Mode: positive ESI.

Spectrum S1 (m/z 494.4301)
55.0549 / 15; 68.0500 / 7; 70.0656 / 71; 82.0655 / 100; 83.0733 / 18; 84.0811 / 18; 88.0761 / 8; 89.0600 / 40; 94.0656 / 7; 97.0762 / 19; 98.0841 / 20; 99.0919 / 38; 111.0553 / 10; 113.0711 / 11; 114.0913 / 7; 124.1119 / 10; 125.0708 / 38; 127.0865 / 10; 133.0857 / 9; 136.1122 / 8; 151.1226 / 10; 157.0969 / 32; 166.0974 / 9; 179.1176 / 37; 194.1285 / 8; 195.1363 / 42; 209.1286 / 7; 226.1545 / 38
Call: Small ions: 166.0974 C8H12N3O+, 151.1226 C9H15N2+, 136.1122 C9H14N+, 124.1119 C8H14N+, 113.0711 C5H9N2O+, 111.0553 C5H7N2O+, 99.0919 C5H11N2+, 97.0762 C5H9N2+, 94.0656 C6H8N+, 89.0600 C4H9O2+, 88.0761 C4H10NO+, 84.0811 C5H10N+, 82.0655 C5H8N+, 70.0656 C4H8N+, 68.0500 C4H6N+, 55.0549 C4H7+. Often a marker: 89.0600 (polyethylene glycol unit), 84.0811 (lysine or pipecolate immonium), 70.0656 (proline immonium); isomers are possible. Formula: undetermined. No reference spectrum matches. RT = 6.7 min

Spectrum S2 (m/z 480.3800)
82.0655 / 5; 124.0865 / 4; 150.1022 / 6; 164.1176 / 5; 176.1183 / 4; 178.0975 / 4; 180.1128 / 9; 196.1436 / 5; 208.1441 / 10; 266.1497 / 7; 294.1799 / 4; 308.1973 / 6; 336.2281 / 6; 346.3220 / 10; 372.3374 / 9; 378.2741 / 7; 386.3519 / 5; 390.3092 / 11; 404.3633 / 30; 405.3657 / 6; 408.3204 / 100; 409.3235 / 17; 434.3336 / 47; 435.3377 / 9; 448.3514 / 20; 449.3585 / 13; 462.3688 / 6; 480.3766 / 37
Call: Small ions: 150.1022 C8H12N3+, 82.0655 C5H8N+. Formula: undetermined. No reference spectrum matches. RT = 6.7 min

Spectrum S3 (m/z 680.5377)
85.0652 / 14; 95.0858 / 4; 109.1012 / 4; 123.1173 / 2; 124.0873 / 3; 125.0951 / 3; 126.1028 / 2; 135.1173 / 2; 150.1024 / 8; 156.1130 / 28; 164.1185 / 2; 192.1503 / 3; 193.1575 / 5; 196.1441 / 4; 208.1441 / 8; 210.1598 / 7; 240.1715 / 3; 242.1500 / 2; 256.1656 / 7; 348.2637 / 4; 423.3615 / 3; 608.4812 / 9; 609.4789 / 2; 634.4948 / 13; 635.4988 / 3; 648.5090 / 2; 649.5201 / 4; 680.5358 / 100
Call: Small ions: 164.1185 C9H14N3+, 156.1130 C7H14N3O+, 150.1024 C8H12N3+, 135.1173 C10H15+, 126.1028 C6H12N3+, 123.1173 C9H15+, 109.1012 C8H13+, 95.0858 C7H11+, 85.0652 C5H9O+. Formula: undetermined. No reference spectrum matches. RT = 6.7 min

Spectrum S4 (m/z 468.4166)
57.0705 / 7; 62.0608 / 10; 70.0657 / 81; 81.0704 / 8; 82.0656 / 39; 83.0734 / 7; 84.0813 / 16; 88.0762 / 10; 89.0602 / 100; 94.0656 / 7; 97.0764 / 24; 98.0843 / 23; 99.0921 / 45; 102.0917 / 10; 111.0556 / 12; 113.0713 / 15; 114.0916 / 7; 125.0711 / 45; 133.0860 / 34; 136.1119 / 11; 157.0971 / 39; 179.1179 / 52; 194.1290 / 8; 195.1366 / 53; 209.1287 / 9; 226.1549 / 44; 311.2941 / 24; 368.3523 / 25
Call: Small ions: 136.1119 C9H14N+, 125.0711 C6H9N2O+, 114.0916 C6H12NO+, 113.0713 C5H9N2O+, 111.0556 C5H7N2O+, 102.0917 C5H12NO+, 99.0921 C5H11N2+, 97.0764 C5H9N2+, 94.0656 C6H8N+, 89.0602 C4H9O2+, 88.0762 C4H10NO+, 84.0813 C5H10N+, 82.0656 C5H8N+, 81.0704 C6H9+, 70.0657 C4H8N+, 62.0608 C2H8NO+, 57.0705 C4H9+. Often a marker: 89.0602 (polyethylene glycol unit), 84.0813 (lysine or pipecolate immonium), 70.0657 (proline immonium); isomers are possible. Formula: undetermined. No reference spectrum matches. RT = 6.7 min

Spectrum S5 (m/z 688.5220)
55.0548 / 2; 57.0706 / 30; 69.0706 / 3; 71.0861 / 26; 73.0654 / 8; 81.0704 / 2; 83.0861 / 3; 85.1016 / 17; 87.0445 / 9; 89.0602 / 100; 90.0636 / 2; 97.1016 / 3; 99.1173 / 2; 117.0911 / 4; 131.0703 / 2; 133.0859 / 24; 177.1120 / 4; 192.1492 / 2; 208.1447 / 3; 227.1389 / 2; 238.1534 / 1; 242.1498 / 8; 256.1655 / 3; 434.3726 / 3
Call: Small ions: 89.0602 C4H9O2+, 87.0445 C4H7O2+, 85.1016 C6H13+, 73.0654 C4H9O+, 71.0861 C5H11+, 57.0706 C4H9+. Often a marker: 89.0602 (polyethylene glycol unit); isomers are possible. Formula: undetermined. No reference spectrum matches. RT = 6.7 min

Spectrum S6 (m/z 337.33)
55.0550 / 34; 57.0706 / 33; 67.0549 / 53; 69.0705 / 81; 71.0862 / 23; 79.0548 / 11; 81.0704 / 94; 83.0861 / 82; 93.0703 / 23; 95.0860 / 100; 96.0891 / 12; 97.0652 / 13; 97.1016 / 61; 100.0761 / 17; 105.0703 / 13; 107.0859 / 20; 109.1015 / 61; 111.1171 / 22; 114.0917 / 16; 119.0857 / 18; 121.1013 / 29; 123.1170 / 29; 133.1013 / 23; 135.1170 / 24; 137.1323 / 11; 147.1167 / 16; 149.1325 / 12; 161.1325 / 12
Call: A weak lead: FA 22:2 amide, C22H41NO, [M+H]+. The selected precursor is its M+1 isotope peak. Confidence 0.70. RT = 6.7 min

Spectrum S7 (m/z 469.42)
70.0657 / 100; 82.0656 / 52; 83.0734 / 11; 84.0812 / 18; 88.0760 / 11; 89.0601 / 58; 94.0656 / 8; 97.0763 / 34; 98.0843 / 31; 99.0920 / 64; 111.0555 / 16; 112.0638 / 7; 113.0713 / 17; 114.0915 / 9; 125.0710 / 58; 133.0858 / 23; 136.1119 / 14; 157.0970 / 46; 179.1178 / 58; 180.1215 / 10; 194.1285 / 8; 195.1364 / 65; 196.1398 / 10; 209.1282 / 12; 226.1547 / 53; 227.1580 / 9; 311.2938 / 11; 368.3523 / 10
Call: Small ions: 136.1119 C9H14N+, 114.0915 C6H12NO+, 113.0713 C5H9N2O+, 111.0555 C5H7N2O+, 99.0920 C5H11N2+, 97.0763 C5H9N2+, 94.0656 C6H8N+, 89.0601 C4H9O2+, 88.0760 C4H10NO+, 84.0812 C5H10N+, 82.0656 C5H8N+, 70.0657 C4H8N+. Often a marker: 89.0601 (polyethylene glycol unit), 84.0812 (lysine or pipecolate immonium), 70.0657 (proline immonium); isomers are possible. Formula: undetermined. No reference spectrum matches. RT = 6.7 min

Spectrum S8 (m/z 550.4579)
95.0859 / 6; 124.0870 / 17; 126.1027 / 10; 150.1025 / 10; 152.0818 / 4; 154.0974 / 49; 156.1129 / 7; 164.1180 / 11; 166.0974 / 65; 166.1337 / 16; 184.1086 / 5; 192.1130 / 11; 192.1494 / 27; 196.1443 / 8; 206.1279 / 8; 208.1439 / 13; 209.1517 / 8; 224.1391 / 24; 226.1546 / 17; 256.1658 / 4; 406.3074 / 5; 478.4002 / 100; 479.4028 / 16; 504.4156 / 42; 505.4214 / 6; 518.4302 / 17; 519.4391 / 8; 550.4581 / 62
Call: Small ions: 166.1337 C9H16N3+, 166.0974 C8H12N3O+, 164.1180 C9H14N3+, 156.1129 C7H14N3O+, 154.0974 C7H12N3O+, 150.1025 C8H12N3+, 126.1027 C6H12N3+, 124.0870 C6H10N3+, 95.0859 C7H11+. Formula: undetermined. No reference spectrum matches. RT = 6.7 min

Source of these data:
Sample origin: Euphorbiaceae
MS platform: Q-Exactive Plus
Study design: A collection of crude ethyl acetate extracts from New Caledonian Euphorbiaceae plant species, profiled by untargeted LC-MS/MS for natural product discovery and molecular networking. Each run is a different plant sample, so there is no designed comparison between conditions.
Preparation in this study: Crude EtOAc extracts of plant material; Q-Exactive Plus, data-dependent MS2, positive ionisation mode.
Material: plant crude extract
Setting: New Caledonia
Method: Q-Exactive Plus, ddMS2, positive mode
Extract: ethyl acetate
Dataset: New Caledonian Euphorbiaceae part1
Keywords: euphorbiaceae, new-caledonia
